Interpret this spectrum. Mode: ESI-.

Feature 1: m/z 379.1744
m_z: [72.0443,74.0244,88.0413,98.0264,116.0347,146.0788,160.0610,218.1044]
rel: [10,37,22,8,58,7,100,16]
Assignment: By mass alone: 116.0347 C4H6NO3-, 88.0413 C3H6NO2-, 74.0244 C2H4NO2-, 72.0443 C3H6NO-. No formula scored well. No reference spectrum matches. It comes off at 4.6 min.

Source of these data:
Species: Homo sapiens
Acquired on: ABI Sciex 6600 TripleTOF
This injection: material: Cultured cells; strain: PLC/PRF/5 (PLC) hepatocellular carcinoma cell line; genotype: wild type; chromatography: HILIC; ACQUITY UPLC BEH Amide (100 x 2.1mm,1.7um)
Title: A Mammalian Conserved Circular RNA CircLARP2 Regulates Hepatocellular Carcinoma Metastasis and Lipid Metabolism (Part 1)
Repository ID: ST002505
